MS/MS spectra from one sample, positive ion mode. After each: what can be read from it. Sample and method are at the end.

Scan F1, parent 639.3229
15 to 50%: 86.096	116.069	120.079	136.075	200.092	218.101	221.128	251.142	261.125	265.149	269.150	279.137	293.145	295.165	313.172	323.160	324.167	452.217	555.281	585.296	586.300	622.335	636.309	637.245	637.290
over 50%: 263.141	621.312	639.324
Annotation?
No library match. Ranked ion formulas (unconfirmed): C34H47N4O6S+, score 0.09. Neutral losses: H2O to 621.312. Low-mass fragments fit 86.096 C5H12N+. Often a marker: 86.096 (leucine or isoleucine immonium); isomers are possible. Elutes at 2.6 min.

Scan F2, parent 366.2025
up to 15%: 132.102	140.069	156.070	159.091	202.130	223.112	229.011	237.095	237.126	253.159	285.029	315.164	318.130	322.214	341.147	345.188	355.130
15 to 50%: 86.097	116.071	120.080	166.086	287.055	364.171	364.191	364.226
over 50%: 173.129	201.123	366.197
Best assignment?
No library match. Formula: undetermined. Neutral losses: CO2 to 322.214. Low-mass fragments fit 116.071 C5H10NO2+, 86.097 C5H12N+. Often a marker: 86.097 (leucine or isoleucine immonium); isomers are possible. Elutes at 2.6 min.

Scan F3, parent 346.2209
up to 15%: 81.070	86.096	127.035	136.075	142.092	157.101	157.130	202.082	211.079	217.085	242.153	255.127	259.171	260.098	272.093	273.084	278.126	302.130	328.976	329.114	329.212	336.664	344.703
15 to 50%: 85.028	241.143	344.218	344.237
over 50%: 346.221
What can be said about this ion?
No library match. Formula: undetermined. Low-mass fragments fit 157.101 C12H13+, 86.096 C5H12N+, 85.028 C4H5O2+, 81.070 C6H9+. Often a marker: 86.096 (leucine or isoleucine immonium); isomers are possible. Elutes at 2.6 min.

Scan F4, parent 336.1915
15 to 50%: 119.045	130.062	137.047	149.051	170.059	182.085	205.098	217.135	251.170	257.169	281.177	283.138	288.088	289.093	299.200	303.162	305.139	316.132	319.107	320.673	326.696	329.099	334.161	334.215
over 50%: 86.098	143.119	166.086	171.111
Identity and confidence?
Best ion formula, uncertain: C17H26N3O4+. Elutes at 2.6 min.

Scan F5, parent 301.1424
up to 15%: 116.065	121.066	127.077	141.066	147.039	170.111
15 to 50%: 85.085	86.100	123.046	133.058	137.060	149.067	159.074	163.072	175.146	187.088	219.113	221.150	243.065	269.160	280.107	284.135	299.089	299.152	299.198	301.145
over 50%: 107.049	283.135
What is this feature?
Best ion formula, uncertain: C18H21O4+. Much of the strong signal is not assigned to this ion. Elutes at 2.6 min.

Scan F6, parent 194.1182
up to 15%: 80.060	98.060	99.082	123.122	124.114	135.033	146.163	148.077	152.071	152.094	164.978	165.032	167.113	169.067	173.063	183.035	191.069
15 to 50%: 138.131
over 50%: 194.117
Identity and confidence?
Likely formula C11H15NO2 ([M+H]+, ion C11H16NO2+). Elutes at 2.7 min.

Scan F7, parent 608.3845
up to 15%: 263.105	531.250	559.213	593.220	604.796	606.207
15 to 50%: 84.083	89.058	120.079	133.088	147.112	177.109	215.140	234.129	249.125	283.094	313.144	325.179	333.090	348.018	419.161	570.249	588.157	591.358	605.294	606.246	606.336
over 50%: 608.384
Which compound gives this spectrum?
Best ion formula, uncertain: C26H58NO14+. A better scan would help confirm this. Elutes at 2.7 min.

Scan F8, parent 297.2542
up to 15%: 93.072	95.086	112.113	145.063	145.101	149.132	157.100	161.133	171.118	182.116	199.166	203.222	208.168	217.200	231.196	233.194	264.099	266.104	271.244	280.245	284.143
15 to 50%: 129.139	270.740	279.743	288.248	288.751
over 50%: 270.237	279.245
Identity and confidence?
Best ion formula, uncertain: C17H33N2O2+. Much of the strong signal is not assigned to this ion. Elutes at 2.7 min.

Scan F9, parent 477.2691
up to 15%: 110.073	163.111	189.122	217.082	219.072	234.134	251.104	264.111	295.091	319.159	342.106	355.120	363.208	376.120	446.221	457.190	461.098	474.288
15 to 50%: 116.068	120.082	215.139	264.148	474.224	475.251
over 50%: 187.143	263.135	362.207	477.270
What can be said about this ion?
Likely formula C24H36N4O6 ([M+H]+, ion C24H37N4O6+). Class: Polypeptides. A better scan would help confirm this. Elutes at 2.7 min.
Possible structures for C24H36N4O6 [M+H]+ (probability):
  CCC(C)C(NC(=O)C(N)C(C)O)C(=O)NC(Cc1ccccc1)C(=O)N1CCCC1C(=O)O (in silico) (0.09)
  CC(C)CC(NC(=O)C(N)C(C)O)C(=O)NC(Cc1ccccc1)C(=O)N1CCCC1C(=O)O (in silico) (0.05)
  not listed (0.86)
Annotated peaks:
  120.082: C8H10N+
  163.111: C9H13N3+•
  187.143: C9H19N2O2+
  189.122: C8H17N2O3+
  215.139: C10H19N2O3+
  217.082: C8H13N2O5+
  219.072: C6H11N4O5+
  234.134: C10H20NO5+
  251.104: C12H15N2O4+
  263.135: C9H19N4O5+
  264.111: C13H16N2O4+•
  264.148: C14H20N2O3+•
  295.091: C13H15N2O6+
  319.159: C21H21NO2+•
  362.207: C19H28N3O4+
  363.208: C23H27N2O2+
  477.270: C24H37N4O6+ precursor

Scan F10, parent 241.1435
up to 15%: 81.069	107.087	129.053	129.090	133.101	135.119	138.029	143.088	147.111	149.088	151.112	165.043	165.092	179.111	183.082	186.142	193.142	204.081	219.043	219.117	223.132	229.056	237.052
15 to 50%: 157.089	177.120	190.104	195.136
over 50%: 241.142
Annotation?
Best ion formula, uncertain: C13H21O4+. Elutes at 2.7 min.

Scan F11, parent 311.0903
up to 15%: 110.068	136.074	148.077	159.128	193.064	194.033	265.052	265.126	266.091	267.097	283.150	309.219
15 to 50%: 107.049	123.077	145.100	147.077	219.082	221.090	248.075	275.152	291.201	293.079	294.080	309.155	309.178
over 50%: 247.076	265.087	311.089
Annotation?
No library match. Ranked ion formulas (unconfirmed): C10H19N2O7S+, score 0.30. Neutral losses: H2O to 293.079. Elutes at 2.8 min.

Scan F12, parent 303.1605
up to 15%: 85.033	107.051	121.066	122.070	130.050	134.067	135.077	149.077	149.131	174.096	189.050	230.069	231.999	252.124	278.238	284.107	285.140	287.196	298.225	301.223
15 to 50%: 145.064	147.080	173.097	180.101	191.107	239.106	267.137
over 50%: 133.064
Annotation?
[M+H]+ of C18H22O4; best candidate, uncertain: Enterodiol, OCC(Cc1cccc(O)c1)C(CO)Cc1cccc(O)c1. Elutes at 2.8 min.
Possible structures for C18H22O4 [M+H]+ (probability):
  Enterodiol, OCC(Cc1cccc(O)c1)C(CO)Cc1cccc(O)c1 (0.61)
  not listed (0.39)
Annotated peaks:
  121.066: C8H9O+
  133.064: C9H9O+
  147.080: C10H11O+
  173.097: C12H13O+
  191.107: C12H15O2+
  239.106: C16H15O2+
  267.137: C18H19O2+

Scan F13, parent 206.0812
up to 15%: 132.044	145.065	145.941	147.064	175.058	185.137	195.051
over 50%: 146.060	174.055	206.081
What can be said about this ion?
Best ion formula, uncertain: C11H12NO3+. A better scan would help confirm this. Elutes at 2.8 min.
Annotated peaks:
  132.044: C8H6NO+
  145.065: C10H9O+
  146.060: C9H8NO+
  174.055: C10H8NO2+
  206.081: C11H12NO3+ precursor

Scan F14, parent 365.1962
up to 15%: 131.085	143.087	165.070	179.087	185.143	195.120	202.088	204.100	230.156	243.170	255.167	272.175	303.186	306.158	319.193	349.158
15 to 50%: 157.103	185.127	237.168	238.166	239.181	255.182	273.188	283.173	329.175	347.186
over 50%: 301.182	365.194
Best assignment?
Composition C20H29O6+; not identified further. A better scan would help confirm this. Elutes at 2.8 min.

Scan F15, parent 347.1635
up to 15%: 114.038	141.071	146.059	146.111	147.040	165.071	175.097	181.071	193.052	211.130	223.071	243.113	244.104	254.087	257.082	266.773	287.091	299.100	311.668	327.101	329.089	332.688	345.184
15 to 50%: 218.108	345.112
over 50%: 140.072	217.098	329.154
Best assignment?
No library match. Ranked ion formulas (unconfirmed): C15H27N2O5S+, score 0.32. Neutral losses: H2O to 329.154. Low-mass fragments fit 141.071 C11H9+, 140.072 C7H10NO2+. Elutes at 2.8 min.

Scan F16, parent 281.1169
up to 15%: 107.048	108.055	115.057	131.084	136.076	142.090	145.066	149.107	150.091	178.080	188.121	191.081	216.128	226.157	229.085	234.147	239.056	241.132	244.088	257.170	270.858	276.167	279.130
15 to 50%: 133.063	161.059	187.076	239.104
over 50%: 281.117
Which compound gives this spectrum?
Best ion formula, uncertain: C18H17O3+. Elutes at 2.8 min.

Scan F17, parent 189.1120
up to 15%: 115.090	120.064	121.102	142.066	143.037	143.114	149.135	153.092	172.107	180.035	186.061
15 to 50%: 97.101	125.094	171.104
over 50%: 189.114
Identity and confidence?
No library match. Formula: undetermined. Low-mass fragments fit 121.102 C9H13+, 97.101 C7H13+. Elutes at 2.9 min.

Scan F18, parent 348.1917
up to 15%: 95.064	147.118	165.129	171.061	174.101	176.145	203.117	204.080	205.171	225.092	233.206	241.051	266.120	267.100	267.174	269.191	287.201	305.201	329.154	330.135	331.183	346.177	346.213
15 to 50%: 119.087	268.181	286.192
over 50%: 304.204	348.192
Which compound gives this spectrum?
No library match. Ranked ion formulas (unconfirmed): C18H26N3O4+, score 0.10. Neutral losses: CO2 to 304.204. Low-mass fragments fit 165.129 C11H17O+. Elutes at 2.9 min.

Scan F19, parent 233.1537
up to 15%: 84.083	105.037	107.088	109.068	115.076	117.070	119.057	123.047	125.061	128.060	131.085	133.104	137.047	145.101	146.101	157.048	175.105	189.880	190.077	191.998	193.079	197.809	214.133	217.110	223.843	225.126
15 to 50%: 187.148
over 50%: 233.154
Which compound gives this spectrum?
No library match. Formula: undetermined. Neutral losses: CH2O2 to 187.148. Low-mass fragments fit 145.101 C11H13+, 125.061 C7H9O2+. Elutes at 2.9 min.

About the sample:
Organism or sample type: Mus musculus
Instrument: maXis
Preparation in this study: Tissue and biofluid extracts analysed by LC-MS/MS on a Bruker maXis qTOF; dilution series and pooled mixes included as quality controls.
This injection: treatment: poly I:C, Streptococcus; material: cecum
Title: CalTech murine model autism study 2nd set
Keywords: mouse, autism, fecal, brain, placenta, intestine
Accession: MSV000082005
